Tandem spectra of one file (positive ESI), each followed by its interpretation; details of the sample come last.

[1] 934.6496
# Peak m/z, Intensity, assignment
219.1747, 15, C15H23O+
415.1772, 57, C23H27O7+
416.1797, 20, 
417.1776, 10, C19H29O10+
471.2408, 50, C27H35O7+
472.2438, 25, 
527.3008, 52, C31H43O7+
528.3029, 16, 
563.2332, 15, 
619.2903, 21, 
639.4243, 13, C39H59O7+
661.4163, 12, C41H57O7+
694.3597, 11, C39H52NO10+
749.4191, 13, C44H61O10+
805.4879, 10, C48H69O10+
806.4781, 11, C47H68NO10+
931.6234, 9, 
934.6407, 100, precursor
ID: Tentative composition C56H88NO10+. Another ion of the same compound would help confirm this. Elutes at 713 s.

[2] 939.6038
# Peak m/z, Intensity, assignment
205.1210, 2, 
301.1805, 3, 
353.1972, 2, 
359.2517, 2, C21H36NaO3+
416.1741, 4, 
471.2420, 4, C27H35O7+
528.2915, 3, 
529.3055, 3, 
581.2534, 2, C34H38NaO7+
640.4385, 3, 
641.4390, 2, 
750.4298, 2, 
807.5200, 3, C50H72NaO7+
935.6377, 8, 
936.6711, 3, 
937.5389, 4, 
937.6324, 3, 
939.5952, 100, precursor
ID: C56H84NaO10+; most likely C56H84O10 as [M+Na]+. No structure assigned. This scan alone may not settle the call. Elutes at 711 s.
Chance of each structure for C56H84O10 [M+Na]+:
0.31 CC(C)(C)c1cc(CCC(=O)OCC(CO)(COC(=O)CCc2cc(C(C)(C)C)c(O)c(C(C)(C)C)c2)COC(=O)CCc2cc(C(C)(C)C)c(O)c(C(C)(C)C)c2)cc(C(C)(C)C)c1O
0.05 COCC(COC(=O)CCc1cc(C(C)C)c(O)c(C(C)(C)C)c1)(COC(=O)CCc1cc(C(C)(C)C)c(O)c(C(C)(C)C)c1)COC(=O)CCc1cc(C(C)(C)C)c(O)c(C(C)(C)C)c1
0.64 other

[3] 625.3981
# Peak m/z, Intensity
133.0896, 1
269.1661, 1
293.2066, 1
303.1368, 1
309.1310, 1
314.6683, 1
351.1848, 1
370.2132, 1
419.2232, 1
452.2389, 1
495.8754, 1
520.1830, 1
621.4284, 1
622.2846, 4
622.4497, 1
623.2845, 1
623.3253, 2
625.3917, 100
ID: Tentative composition C32H58NaO10+. Another ion of the same compound would help confirm this. Elutes at 408 s.

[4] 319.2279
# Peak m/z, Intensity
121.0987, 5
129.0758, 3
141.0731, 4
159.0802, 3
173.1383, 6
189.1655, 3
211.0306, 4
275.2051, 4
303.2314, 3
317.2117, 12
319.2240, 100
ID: Tentative composition C20H31O3+. This scan alone may not settle the call. Elutes at 477 s.

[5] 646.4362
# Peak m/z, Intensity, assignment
165.0599, 9, 
207.1361, 12, 
228.1362, 16, 
234.1492, 25, 
256.1325, 10, 
262.1430, 10, 
280.1554, 37, 
283.1213, 9, 
320.1477, 18, 
474.2802, 17, C25H41NNaO6+
519.3534, 9, 
528.3325, 10, C29H47NNaO6+
534.3018, 13, C27H45NNaO8+
584.3937, 11, 
585.3829, 9, C33H54NaO7+
586.3971, 10, 
644.4128, 70, 
646.4282, 100, precursor
ID: Tentative composition C35H61NNaO8+. This scan alone may not settle the call. Elutes at 667 s.

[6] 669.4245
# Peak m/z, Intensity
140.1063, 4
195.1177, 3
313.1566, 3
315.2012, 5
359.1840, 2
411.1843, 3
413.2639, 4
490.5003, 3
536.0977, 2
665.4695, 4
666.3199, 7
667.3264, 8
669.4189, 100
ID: Tentative composition C34H62NaO11+. Another ion of the same compound would help confirm this. Elutes at 405 s.

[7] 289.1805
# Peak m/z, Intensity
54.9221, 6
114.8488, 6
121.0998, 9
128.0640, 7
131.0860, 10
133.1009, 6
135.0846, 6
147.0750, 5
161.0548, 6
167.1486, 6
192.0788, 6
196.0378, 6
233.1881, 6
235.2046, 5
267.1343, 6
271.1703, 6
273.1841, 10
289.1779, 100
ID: Tentative composition C18H25O3+. Elutes at 326 s.

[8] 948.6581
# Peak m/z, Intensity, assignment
337.2583, 18, C17H37O6+
412.2832, 26, 
413.2906, 12, 
430.2972, 22, C26H40NO4+
431.2990, 14, 
448.3026, 11, 
466.3118, 28, 
483.3361, 8, 
488.2964, 100, 
489.3029, 22, 
504.2652, 11, 
506.3328, 10, 
537.2855, 9, 
721.8162, 9, 
931.6209, 17, C52H87N2O12+
932.6329, 11, 
934.6349, 9, C51H88N3O12+
948.6653, 12, 
ID: Tentative composition C52H90N3O12+. Another ion of the same compound would help confirm this. Elutes at 248 s.

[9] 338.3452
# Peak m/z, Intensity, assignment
109.1005, 5, C8H13+
128.1050, 3, 
135.1198, 4, 
142.1212, 6, C8H16NO+
149.1341, 5, C11H17+
151.1462, 3, 
156.1375, 3, C9H18NO+
198.1841, 3, C12H24NO+
226.2121, 5, 
240.2344, 3, C15H30NO+
254.2448, 4, 
268.2632, 4, C17H34NO+
282.2863, 6, 
303.3031, 19, C22H39+
304.3082, 6, 
321.3151, 32, C22H41O+
322.3186, 8, 
338.3423, 100, precursor
ID: Likely the lipid FA 22:1 amide (C22H43NO, [M+H]+). Elutes at 686 s.

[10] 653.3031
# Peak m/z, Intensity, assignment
311.2944, 13, 
451.2162, 10, 
456.2958, 10, 
465.2233, 13, 
492.2217, 14, C32H30NO4+
503.2422, 30, 
504.2486, 10, 
521.2797, 14, 
552.2744, 21, 
553.2702, 12, 
566.2851, 11, 
575.2819, 10, 
593.2675, 12, C36H37N2O6+
594.2809, 10, 
609.3104, 11, C36H41N4O5+
649.4821, 11, 
650.4111, 15, 
653.2935, 100, precursor
ID: Tentative composition C37H41N4O7+. This scan alone may not settle the call. Elutes at 651 s.

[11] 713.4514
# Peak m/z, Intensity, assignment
233.1916, 6, C16H25O+
305.2118, 6, 
323.1597, 5, 
359.1354, 6, 
375.2128, 6, 
413.2644, 8, 
414.2711, 7, 
419.2736, 4, C23H40NaO5+
709.4557, 5, 
711.4292, 4, 
711.4697, 8, 
713.4432, 100, precursor
ID: Tentative composition C36H66NaO12+. Another ion of the same compound would help confirm this. Elutes at 404 s.

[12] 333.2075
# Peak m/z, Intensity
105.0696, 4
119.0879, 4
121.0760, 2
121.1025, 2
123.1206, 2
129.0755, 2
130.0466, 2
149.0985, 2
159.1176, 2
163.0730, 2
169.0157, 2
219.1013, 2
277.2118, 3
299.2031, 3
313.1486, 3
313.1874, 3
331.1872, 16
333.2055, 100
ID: Tentative composition C20H29O4+. This scan alone may not settle the call. Elutes at 291 s.

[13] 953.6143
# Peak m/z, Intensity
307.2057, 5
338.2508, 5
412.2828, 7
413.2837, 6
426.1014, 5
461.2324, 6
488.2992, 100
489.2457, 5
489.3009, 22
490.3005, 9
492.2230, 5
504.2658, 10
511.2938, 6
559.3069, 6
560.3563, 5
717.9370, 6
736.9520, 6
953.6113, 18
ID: Tentative composition C52H86N2NaO12+. Elutes at 239 s.

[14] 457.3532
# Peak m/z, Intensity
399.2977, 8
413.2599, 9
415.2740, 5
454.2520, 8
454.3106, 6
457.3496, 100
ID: Tentative composition C24H50NaO6+. Another ion of the same compound would help confirm this. Elutes at 565 s.

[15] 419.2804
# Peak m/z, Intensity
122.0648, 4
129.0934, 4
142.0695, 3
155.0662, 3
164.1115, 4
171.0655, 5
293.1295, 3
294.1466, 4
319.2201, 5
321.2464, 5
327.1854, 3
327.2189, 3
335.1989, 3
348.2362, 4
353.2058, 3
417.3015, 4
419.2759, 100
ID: Tentative composition C23H40NaO5+. Another ion of the same compound would help confirm this. Elutes at 454 s.

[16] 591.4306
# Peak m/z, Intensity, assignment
133.1028, 15, C10H13+
137.1331, 8, C10H17+
145.1022, 12, C11H13+
187.1091, 8, 
197.1313, 10, C15H17+
211.1511, 13, 
275.2042, 9, 
293.2015, 11, 
317.2121, 7, C20H29O3+
334.2511, 10, 
351.2046, 8, 
411.3622, 100, C29H47O+
412.3655, 47, 
413.3700, 14, 
553.4296, 8, 
573.4255, 8, 
575.4231, 8, 
589.3900, 28, 
ID: C35H59O7+; most likely C35H58O7 as [M+H]+. No structure assigned. This scan alone may not settle the call. Elutes at 551 s.
Chance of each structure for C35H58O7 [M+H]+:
0.33 CCC(CCC(C)C1CCC2C3C(=O)C=C4CC(OC5OC(CO)C(O)C(O)C5O)CCC4(C)C3CCC12C)C(C)C
0.67 other

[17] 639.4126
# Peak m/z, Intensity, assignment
149.0915, 2, 
215.0910, 2, 
230.1100, 2, 
291.1903, 2, C16H28NaO3+
319.2230, 2, C18H32NaO3+
331.1896, 4, 
333.2050, 2, 
341.2108, 3, 
395.1680, 2, C18H28NaO8+
413.3448, 2, 
450.6924, 2, 
496.2831, 2, 
513.2650, 2, C24H42NaO10+
553.3073, 3, 
636.4576, 2, 
637.3331, 2, 
637.3755, 2, 
639.4061, 100, precursor
ID: Tentatively Nonoxynol-9, CCCCCCCCCc1ccc(OCCOCCOCCOCCOCCOCCOCCOCCOCCO)cc1 (C33H60O10, [M+Na]+). Another ion of the same compound would help confirm this. Elutes at 464 s.

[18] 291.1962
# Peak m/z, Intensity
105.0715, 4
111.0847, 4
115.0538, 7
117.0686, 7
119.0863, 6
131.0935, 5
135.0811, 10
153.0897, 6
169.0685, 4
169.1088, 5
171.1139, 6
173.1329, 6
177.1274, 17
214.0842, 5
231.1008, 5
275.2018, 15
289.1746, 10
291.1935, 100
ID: The ion is C18H27O3+. Elutes at 344 s.

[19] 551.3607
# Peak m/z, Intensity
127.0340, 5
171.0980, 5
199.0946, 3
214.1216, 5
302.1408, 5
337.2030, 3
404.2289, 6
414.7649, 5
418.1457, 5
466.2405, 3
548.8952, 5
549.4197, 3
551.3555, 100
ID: Tentative composition C31H51O8+. This scan alone may not settle the call. Elutes at 450 s.

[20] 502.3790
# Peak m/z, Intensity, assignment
121.0638, 9, C8H9O+
133.0853, 13, 
163.1093, 14, 
165.0880, 10, 
177.1137, 15, 
247.2082, 11, C17H27O+
248.2064, 8, 
291.2301, 14, 
315.1887, 8, 
336.2658, 8, 
359.2055, 58, C18H31O7+
360.2056, 15, C17H30NO7+
381.1939, 12, 
421.2211, 8, 
485.3455, 100, C27H49O7+
486.3497, 51, 
487.3503, 11, 
502.3737, 60, precursor
ID: C27H52NO7+; most likely C27H48O7 as [M+NH4]+. No structure assigned. This scan alone may not settle the call. Elutes at 468 s.
Chance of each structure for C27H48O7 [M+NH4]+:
0.36 CCCCCCC(C)(C)c1ccc(OCCOCCOCCOCCOCCOCCO)cc1
0.64 other

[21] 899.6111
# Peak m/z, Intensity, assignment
146.1192, 6, 
172.1194, 8, 
187.0899, 6, 
203.1301, 4, C10H19O4+
205.1191, 11, 
219.1743, 100, C15H23O+
220.1775, 30, 
259.1628, 4, 
301.2538, 6, C21H33O+
369.1534, 4, C18H25O8+
432.2156, 7, 
681.4415, 9, C41H61O8+
682.4327, 4, 
896.6288, 6, 
897.5831, 4, 
897.6629, 14, 
897.7192, 7, 
899.6043, 74, precursor
ID: Tentative composition C56H83O9+. Elutes at 714 s.
Chance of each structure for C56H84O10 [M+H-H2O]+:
0.32 CC(C)(C)c1cc(CCC(=O)OCC(CO)(COC(=O)CCc2cc(C(C)(C)C)c(O)c(C(C)(C)C)c2)COC(=O)CCc2cc(C(C)(C)C)c(O)c(C(C)(C)C)c2)cc(C(C)(C)C)c1O
0.68 other

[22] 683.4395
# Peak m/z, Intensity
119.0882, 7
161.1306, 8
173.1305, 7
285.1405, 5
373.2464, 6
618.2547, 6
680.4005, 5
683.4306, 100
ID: Tentative composition C35H64NaO11+. Another ion of the same compound would help confirm this. Elutes at 451 s.

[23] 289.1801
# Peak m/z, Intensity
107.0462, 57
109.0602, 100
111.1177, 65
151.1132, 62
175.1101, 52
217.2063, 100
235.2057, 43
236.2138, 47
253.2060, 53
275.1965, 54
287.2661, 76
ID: Tentative composition C16H26NaO3+. Another ion of the same compound would help confirm this. Elutes at 339 s.

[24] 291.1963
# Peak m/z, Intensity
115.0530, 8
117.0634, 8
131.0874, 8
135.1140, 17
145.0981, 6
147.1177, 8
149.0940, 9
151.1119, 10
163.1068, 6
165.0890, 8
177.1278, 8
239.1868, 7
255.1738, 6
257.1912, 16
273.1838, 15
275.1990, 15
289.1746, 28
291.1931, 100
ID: Tentative composition C18H27O3+. This scan alone may not settle the call. Elutes at 310 s.

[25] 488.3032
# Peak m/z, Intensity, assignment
190.1130, 8, 
227.1925, 8, 
242.0969, 8, 
256.1507, 6, C11H23NNaO4+
277.1253, 6, 
361.1796, 7, 
392.1131, 8, 
408.2690, 9, C21H39NNaO5+
413.2670, 19, C24H38NaO4+
414.2715, 12, 
431.2971, 5, 
451.2424, 7, 
452.2788, 6, 
470.2898, 7, C26H41NNaO5+
485.2755, 5, 
486.2860, 11, 
488.2980, 100, precursor
ID: Tentative composition C26H43NNaO6+. This scan alone may not settle the call. Elutes at 235 s.

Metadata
Organism: Cyanobacteria
Acquired on: maXis
Preparation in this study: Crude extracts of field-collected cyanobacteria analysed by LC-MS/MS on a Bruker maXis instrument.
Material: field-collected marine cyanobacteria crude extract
Method: maXis LC-MS/MS
Study: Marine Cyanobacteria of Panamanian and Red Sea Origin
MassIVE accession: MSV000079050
